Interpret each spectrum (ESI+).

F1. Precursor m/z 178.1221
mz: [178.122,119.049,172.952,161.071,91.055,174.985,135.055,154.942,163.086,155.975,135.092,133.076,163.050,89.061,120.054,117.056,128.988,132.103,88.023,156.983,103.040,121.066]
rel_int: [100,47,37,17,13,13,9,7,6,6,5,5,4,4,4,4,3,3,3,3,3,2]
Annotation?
Ion formula probably C11H16NO+. RT 0.7 min.

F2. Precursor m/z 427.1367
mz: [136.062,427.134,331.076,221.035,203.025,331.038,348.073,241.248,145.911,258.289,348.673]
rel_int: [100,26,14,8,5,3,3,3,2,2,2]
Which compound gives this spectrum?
Ion formula probably C18H28KO9+. This ion alone may not settle the call. Some main peaks are unassigned, so the spectrum may be mixed. RT 0.9 min.

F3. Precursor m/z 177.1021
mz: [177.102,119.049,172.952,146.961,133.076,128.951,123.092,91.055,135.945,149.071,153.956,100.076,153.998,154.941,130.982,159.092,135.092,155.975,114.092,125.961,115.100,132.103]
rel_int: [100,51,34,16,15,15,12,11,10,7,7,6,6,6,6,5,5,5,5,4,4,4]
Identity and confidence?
C10H13N2O+; most likely C10H12N2O as [M+H]+. No structure assigned. Estimated probability 0.89. RT 0.9 min.
Peaks:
  91.055: C7H7+ (loss of C3H6N2O)
  100.076: C5H10NO+ (loss of C5H3N)
  119.049: C8H7O+ (loss of C2H6N2)
  123.092: C7H11N2+ (loss of C3H2O)
  135.092: C8H11N2+ (loss of C2H2O)
  149.071: C8H9N2O+ (loss of C2H4)
  159.092: C10H11N2+ (loss of H2O)
  177.102: C10H13N2O+ precursor
Possible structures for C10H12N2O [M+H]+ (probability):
  N-(3-amino-4-methylphenyl)prop-2-enamide, C=CC(=O)Nc1ccc(C)c(N)c1, p=17%
  none of these, p=83%

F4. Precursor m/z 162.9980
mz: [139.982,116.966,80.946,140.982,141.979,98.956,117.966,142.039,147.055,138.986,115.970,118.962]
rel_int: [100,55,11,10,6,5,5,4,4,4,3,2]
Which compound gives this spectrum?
Likely inorganic or metal-containing ion. Estimated probability 0.80. RT 0.7 min.

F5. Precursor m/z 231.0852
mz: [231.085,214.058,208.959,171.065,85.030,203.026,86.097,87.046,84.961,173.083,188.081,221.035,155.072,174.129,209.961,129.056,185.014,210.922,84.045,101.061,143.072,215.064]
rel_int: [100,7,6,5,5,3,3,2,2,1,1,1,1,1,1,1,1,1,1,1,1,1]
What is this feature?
C9H12N4NaO2+; most likely C9H12N4O2 as [M+Na]+. No structure assigned. A better scan would help confirm this. Estimated probability 0.80. RT 0.9 min.
Peaks:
  84.045: C4H6NO+
  85.030: C4H5O2+
  87.046: C4H7O2+
  101.061: C5H9O2+
  171.065: C7H8N4Na+ (loss of C2H4O2)
  173.083: C9H9N4+ (loss of H3NaO2)
  188.081: C8H11N3NaO+ (loss of HNCO)
  214.058: C9H9N3NaO2+ (loss of NH3)
  231.085: C9H12N4NaO2+ precursor

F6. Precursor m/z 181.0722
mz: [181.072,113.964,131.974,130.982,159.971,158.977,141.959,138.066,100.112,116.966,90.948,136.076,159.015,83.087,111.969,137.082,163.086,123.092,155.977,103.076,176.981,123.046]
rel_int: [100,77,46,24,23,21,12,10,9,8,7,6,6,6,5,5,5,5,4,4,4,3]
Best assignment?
C7H9N4O2+; most likely C7H8N4O2 as [M+H]+. No structure assigned. Some main peaks are unassigned, so the spectrum may be mixed. RT 0.7 min.

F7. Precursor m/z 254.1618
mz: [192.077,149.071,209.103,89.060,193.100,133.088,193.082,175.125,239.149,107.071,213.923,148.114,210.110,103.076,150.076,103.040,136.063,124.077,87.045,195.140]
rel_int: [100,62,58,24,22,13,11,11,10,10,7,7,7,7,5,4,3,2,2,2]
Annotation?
Losses from the precursor: C2H7N to 209.103. Small ions: 89.060 C4H9O2+. Possible markers: 89.060 (polyethylene glycol unit). RT 0.7 min.

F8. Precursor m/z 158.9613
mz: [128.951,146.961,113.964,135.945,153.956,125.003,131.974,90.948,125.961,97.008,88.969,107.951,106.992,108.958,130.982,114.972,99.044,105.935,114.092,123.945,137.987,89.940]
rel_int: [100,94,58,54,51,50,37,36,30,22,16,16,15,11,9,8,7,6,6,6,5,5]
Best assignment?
Likely inorganic or metal-containing ion. Estimated probability 0.80. RT 0.7 min.

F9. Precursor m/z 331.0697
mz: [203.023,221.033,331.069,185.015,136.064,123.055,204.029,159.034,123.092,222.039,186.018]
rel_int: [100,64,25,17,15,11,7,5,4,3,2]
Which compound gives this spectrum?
Formula candidates: C12H16N2O7P+, score 0.25; C13H16ClN2O6+, score 0.10. RT 0.9 min.

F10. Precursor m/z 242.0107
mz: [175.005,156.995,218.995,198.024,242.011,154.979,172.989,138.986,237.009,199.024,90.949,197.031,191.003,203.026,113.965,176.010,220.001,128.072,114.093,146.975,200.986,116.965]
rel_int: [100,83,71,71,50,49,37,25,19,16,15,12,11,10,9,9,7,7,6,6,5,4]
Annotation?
Likely iron adduct ion: FeC8H12NO4+. Estimated probability 0.91. RT 0.7 min.

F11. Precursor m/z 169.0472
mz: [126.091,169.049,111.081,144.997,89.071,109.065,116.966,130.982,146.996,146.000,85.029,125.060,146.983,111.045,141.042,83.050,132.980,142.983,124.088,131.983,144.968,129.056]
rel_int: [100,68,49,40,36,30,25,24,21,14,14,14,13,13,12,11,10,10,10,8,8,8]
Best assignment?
Ion formula probably C6H10NaO4+. A better scan would help confirm this. Some main peaks are unassigned, so the spectrum may be mixed. RT 0.8 min.

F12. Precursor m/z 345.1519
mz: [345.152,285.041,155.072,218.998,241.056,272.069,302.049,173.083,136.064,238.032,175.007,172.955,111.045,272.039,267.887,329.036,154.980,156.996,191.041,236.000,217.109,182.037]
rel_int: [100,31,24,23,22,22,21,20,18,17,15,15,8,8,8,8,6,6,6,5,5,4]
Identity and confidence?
Ion formula probably C14H26NaO8+. This ion alone may not settle the call. Some main peaks are unassigned, so the spectrum may be mixed. RT 0.8 min.

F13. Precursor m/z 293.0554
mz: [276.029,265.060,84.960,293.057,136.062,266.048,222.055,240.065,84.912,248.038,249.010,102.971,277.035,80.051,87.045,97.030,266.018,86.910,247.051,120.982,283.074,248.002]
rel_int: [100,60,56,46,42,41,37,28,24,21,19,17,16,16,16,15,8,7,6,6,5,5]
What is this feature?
Likely iron adduct ion: FeC10H18N2O3Na+. Estimated probability 0.80. RT 0.6 min.

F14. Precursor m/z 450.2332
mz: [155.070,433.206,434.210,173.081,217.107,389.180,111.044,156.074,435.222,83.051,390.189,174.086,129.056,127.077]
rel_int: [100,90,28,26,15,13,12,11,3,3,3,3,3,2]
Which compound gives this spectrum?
Likely 1,4,7,14,17,20-hexaoxacyclohexacosane-8,13,21,26-tetrone, O=C1CCCCC(=O)OCCOCCOC(=O)CCCCC(=O)OCCOCCO1 (C20H32O10, [M+NH4]+). Class: Carboxylic acids and derivatives. Estimated probability 0.74. RT 0.8 min.
Peaks:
  111.044: C6H7O2+
  173.081: C8H13O4+
  217.107: C10H17O5+
  389.180: C18H29O9+ (loss of C2H7NO)
  433.206: C20H33O10+ (loss of NH3)
Possible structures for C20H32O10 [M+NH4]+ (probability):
  1,4,7,14,17,20-hexaoxacyclohexacosane-8,13,21,26-tetrone, O=C1CCCCC(=O)OCCOCCOC(=O)CCCCC(=O)OCCOCCO1, p=74%
  none of these, p=26%

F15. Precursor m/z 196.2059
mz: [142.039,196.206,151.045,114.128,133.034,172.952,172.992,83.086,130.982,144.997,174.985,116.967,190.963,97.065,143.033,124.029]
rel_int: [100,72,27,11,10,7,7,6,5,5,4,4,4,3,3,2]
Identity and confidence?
Ion formula probably C13H26N+. A better scan would help confirm this. Some main peaks are unassigned, so the spectrum may be mixed. RT 0.8 min.

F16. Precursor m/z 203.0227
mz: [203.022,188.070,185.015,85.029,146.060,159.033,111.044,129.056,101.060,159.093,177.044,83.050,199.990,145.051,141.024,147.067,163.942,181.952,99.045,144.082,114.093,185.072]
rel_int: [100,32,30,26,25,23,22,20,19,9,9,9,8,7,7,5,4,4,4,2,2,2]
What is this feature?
Losses from the precursor: CO2 to 159.033. RT 0.8 min.

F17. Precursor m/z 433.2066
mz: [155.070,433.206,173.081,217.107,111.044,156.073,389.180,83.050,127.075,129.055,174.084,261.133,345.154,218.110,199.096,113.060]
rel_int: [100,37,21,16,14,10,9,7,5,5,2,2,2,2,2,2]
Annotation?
Tentatively 1,4,7,14,17,20-hexaoxacyclohexacosane-8,13,21,26-tetrone, O=C1CCCCC(=O)OCCOCCOC(=O)CCCCC(=O)OCCOCCO1 (C20H32O10, [M+H]+). Class: Carboxylic acids and derivatives. Estimated probability 0.67. RT 0.6 min.
Peaks:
  83.050: C5H7O+
  111.044: C6H7O2+
  127.075: C7H11O2+
  129.055: C6H9O3+
  173.081: C8H13O4+
  217.107: C10H17O5+
  389.180: C18H29O9+ (loss of C2H4O)
  433.206: C20H33O10+ precursor
Possible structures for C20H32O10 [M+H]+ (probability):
  1,4,7,14,17,20-hexaoxacyclohexacosane-8,13,21,26-tetrone, O=C1CCCCC(=O)OCCOCCOC(=O)CCCCC(=O)OCCOCCO1, p=67%
  none of these, p=33%

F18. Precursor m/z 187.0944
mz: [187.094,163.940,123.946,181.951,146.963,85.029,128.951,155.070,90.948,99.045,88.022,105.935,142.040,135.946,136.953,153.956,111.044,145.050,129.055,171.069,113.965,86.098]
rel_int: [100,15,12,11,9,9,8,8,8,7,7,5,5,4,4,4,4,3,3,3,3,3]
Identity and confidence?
Likely inorganic or metal-containing ion. Estimated probability 0.80. RT 0.7 min.

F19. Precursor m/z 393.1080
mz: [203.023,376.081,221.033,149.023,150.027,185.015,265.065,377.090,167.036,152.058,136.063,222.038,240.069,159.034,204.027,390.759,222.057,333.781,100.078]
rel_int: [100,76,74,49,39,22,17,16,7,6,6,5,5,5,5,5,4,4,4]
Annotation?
Formula candidates: C13H21N4O8S+, score 0.27; C16H22N2NaO6S+, score 0.17; C16H17N4O8+, score 0.11. Losses from the precursor: NH3 to 376.081. RT 0.8 min.

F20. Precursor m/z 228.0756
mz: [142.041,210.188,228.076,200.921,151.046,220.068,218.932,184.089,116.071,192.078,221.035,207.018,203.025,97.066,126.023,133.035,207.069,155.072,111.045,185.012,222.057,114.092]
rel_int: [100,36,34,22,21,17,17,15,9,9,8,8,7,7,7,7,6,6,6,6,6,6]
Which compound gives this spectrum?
Ion formula probably C10H11N3NaO2+. This ion alone may not settle the call. Estimated probability 0.56. RT 0.8 min.
Peaks:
  97.066: C6H9O+
  111.045: C6H7O2+
  151.046: C5H8N2NaO2+ (loss of C5H3N)
  192.078: C9H10N3O2+ (loss of CHNa)
  228.076: C10H11N3NaO2+ precursor

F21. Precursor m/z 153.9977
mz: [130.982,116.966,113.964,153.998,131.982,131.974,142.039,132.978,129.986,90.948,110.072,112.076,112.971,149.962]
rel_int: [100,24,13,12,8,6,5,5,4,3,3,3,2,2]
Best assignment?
Likely inorganic or metal-containing ion. Estimated probability 0.80. RT 0.7 min.

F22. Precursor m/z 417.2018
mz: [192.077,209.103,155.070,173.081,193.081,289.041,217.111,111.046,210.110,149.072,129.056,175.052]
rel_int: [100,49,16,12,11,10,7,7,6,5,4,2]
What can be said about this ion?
Ion formula probably C18H25N8O4+. This ion alone may not settle the call. Estimated probability 0.59. RT 0.8 min.
Peaks:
  111.046: C6H7O2+
  149.072: C8H9N2O+
  192.077: C9H10N3O2+
  209.103: C9H13N4O2+
  210.110: C7H12N7O+
  289.041: C9H5N8O4+

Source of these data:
Organism or sample type: Homo sapiens
MS platform: Q Exactive
Study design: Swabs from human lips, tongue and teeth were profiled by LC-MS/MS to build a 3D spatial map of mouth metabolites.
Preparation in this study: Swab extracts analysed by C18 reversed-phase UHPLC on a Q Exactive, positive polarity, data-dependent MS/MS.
Method: C18 RP-UHPLC, Q Exactive, positive mode
Material: mouth swab
Study: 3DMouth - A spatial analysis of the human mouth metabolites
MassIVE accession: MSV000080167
